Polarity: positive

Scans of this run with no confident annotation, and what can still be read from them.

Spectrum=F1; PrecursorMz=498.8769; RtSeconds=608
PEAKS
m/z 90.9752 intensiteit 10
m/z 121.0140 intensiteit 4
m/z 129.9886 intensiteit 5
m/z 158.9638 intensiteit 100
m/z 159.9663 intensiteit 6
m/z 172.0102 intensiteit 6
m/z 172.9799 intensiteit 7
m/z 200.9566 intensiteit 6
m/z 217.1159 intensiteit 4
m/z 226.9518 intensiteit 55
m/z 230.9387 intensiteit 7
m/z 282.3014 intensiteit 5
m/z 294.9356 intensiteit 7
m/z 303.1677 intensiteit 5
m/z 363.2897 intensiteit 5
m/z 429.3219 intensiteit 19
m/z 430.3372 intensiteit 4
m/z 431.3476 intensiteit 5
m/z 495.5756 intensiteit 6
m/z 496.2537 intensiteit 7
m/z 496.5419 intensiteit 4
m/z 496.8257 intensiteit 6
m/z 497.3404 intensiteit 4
Likely inorganic or metal-containing ion.

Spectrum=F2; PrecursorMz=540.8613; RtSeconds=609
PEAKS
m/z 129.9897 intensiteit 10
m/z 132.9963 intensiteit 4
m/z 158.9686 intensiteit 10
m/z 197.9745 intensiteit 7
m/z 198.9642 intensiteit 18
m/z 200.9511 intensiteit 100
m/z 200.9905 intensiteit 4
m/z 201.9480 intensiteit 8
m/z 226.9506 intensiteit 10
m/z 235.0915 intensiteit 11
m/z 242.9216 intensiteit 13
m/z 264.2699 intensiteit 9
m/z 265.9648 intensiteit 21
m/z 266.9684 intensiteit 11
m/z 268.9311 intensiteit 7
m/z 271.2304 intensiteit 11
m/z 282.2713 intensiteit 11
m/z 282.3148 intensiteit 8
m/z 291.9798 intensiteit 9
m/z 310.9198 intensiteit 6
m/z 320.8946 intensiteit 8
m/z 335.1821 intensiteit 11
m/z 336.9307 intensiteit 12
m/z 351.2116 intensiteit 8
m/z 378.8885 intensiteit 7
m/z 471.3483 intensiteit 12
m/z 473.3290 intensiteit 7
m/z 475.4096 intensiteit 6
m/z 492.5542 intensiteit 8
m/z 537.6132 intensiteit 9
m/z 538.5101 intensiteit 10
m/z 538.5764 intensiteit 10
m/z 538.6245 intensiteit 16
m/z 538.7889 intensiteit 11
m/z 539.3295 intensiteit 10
Likely inorganic or metal-containing ion.

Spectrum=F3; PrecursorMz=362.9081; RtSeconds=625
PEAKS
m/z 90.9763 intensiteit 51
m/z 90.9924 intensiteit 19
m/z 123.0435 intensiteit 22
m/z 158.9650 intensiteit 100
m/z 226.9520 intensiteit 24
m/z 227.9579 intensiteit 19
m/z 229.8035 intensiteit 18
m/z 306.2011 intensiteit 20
Likely inorganic or metal-containing ion.

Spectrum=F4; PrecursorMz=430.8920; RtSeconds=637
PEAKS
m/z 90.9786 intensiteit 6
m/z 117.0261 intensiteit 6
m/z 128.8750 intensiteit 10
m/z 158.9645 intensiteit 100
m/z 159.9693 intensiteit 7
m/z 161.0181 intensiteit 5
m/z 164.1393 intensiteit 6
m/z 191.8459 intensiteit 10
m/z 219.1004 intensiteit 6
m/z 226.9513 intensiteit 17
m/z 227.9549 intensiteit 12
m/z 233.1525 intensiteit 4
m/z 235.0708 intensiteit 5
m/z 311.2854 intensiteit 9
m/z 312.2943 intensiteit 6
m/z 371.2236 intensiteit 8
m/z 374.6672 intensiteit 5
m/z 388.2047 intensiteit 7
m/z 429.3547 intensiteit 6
Likely inorganic or metal-containing ion.

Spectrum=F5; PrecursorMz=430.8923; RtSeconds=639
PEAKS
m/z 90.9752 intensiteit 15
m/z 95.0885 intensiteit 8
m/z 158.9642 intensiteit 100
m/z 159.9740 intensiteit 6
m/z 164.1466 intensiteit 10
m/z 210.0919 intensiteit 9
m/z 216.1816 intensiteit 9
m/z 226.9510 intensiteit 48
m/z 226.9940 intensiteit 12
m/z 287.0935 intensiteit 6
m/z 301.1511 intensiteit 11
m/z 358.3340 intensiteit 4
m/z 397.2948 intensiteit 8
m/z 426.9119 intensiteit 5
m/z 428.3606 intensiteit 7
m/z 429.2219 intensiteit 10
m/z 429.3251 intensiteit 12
Likely inorganic or metal-containing ion.

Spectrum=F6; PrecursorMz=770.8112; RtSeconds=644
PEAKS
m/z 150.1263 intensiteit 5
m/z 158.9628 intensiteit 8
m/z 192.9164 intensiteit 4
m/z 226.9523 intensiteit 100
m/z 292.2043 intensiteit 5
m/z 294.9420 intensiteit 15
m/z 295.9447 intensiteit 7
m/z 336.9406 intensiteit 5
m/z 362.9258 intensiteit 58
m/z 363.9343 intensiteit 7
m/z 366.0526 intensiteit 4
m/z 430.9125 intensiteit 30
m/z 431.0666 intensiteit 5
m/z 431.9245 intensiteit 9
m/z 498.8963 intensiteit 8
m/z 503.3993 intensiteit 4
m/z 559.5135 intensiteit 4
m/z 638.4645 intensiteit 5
Probably not a sample metabolite as such: salt cluster ion, C9H11O22PNa10K+.

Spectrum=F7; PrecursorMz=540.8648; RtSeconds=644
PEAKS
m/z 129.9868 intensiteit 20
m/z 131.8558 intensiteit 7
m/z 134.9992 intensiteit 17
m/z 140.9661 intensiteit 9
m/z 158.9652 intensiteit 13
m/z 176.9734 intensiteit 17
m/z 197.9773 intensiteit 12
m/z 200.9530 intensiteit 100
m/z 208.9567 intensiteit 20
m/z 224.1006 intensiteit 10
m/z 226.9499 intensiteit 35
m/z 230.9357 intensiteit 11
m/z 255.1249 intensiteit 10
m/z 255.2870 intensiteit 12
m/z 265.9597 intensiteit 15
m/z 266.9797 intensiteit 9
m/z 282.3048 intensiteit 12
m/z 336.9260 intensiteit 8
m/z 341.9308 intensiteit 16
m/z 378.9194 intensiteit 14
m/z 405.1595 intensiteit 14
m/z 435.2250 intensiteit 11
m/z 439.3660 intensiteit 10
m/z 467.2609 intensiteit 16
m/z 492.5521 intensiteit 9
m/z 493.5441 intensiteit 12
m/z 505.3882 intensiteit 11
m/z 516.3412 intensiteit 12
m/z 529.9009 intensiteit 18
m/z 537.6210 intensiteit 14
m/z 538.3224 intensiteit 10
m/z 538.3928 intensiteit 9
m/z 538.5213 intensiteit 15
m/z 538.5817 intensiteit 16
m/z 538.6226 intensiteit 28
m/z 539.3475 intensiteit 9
Likely inorganic or metal-containing ion.

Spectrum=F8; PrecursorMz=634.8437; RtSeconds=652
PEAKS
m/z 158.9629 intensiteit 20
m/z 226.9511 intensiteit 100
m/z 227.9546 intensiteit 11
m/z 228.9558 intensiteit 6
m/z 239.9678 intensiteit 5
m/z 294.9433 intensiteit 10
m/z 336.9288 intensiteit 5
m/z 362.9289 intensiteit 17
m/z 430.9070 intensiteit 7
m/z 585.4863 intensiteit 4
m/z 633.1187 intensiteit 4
Likely inorganic or metal-containing ion.

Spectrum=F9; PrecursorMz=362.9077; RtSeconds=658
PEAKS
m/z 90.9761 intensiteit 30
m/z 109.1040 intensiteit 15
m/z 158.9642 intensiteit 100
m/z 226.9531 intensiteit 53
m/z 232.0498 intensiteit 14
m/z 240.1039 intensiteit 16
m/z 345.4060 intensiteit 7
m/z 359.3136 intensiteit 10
Likely inorganic or metal-containing ion.

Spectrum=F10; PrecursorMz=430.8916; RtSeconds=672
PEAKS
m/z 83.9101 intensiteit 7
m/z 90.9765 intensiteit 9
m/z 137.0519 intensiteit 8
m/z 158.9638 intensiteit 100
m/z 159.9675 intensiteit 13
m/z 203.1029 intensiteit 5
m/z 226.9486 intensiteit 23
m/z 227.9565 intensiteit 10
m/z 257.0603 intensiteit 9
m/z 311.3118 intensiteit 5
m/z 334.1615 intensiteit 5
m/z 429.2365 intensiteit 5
Likely inorganic or metal-containing ion.

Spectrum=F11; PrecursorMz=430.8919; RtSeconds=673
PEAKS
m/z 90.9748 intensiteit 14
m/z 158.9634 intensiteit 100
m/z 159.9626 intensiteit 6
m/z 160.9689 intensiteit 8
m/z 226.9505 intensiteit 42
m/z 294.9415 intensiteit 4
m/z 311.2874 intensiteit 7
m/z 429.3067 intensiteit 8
Likely inorganic or metal-containing ion.

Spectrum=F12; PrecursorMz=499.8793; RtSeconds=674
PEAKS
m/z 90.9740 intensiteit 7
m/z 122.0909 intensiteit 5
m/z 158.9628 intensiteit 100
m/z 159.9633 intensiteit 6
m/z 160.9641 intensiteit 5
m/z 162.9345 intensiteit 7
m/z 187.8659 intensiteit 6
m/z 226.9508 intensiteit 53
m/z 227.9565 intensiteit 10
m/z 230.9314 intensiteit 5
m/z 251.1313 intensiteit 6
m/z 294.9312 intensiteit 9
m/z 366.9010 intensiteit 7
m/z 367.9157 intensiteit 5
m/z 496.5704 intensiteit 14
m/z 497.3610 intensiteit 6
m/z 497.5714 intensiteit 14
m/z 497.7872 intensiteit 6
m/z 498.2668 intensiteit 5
Likely inorganic or metal-containing ion.

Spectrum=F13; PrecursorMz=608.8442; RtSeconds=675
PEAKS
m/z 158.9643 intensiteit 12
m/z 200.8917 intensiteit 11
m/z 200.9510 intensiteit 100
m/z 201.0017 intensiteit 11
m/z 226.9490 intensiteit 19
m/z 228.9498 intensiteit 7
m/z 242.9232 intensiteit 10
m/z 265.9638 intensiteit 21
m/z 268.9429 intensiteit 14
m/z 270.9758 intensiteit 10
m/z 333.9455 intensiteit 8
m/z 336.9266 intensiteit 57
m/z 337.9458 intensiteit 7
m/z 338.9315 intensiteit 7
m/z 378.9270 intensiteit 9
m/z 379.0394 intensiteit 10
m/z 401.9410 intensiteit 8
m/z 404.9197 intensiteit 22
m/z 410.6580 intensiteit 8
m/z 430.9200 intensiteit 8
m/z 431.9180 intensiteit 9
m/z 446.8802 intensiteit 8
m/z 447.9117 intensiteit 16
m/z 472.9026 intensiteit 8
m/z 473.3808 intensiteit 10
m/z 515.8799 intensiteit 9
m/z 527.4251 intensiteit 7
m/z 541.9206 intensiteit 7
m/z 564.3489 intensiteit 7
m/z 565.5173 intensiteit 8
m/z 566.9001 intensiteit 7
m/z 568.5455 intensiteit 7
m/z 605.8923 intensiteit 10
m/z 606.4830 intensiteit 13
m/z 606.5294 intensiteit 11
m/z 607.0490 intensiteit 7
Likely inorganic or metal-containing ion.

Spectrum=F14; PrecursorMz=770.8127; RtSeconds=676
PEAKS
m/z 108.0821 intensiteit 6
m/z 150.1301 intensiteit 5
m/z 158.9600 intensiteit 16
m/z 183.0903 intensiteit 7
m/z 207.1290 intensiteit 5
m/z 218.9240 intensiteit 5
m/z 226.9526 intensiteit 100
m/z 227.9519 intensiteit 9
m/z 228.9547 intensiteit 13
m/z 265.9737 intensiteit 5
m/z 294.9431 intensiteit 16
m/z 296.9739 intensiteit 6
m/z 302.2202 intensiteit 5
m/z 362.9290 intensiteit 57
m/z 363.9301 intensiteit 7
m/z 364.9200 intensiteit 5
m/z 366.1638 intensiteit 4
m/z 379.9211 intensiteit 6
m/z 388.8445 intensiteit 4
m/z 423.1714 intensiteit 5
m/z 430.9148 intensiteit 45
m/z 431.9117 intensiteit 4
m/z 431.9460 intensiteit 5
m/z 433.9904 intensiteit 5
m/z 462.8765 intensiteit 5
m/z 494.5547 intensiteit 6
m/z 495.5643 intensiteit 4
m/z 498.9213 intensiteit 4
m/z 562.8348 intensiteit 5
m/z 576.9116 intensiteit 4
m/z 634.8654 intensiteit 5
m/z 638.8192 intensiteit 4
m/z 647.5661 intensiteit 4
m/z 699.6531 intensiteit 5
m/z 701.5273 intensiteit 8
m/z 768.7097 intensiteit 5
Probably not a sample metabolite as such: salt cluster ion, C9H11O22PNa10K+.

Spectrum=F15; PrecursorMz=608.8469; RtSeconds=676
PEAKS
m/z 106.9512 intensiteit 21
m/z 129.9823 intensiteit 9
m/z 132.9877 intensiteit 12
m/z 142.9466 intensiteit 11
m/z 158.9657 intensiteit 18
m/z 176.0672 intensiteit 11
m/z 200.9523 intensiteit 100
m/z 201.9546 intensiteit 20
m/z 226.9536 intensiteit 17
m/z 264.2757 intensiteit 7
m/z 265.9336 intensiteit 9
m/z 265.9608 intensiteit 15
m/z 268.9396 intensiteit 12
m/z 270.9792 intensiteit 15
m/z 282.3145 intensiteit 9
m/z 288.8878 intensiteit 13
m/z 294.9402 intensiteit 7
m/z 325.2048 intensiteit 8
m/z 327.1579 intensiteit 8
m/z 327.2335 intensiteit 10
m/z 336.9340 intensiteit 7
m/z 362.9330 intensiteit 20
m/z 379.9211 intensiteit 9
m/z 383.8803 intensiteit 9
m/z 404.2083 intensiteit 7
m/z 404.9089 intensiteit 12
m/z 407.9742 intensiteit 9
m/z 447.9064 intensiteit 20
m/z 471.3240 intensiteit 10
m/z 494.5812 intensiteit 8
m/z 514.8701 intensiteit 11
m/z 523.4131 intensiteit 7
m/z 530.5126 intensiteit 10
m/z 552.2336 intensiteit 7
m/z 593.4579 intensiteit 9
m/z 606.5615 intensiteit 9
Likely inorganic or metal-containing ion.

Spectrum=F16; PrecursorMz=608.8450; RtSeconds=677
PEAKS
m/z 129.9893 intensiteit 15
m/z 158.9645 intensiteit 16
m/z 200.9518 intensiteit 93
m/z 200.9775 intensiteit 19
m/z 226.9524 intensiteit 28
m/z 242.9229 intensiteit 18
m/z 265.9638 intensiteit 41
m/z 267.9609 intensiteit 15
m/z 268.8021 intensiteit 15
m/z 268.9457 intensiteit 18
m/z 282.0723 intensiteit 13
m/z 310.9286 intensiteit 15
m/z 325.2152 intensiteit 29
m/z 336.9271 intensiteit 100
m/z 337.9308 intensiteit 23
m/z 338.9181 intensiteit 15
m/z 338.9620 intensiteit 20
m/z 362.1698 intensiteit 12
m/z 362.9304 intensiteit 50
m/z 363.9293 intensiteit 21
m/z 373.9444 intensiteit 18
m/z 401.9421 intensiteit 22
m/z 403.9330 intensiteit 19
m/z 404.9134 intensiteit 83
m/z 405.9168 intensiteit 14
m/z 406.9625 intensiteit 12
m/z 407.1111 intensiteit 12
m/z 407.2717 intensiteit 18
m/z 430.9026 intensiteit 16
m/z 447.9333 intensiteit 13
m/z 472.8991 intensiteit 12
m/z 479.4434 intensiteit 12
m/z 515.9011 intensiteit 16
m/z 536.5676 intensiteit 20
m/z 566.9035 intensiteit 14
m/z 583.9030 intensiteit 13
Likely inorganic or metal-containing ion.
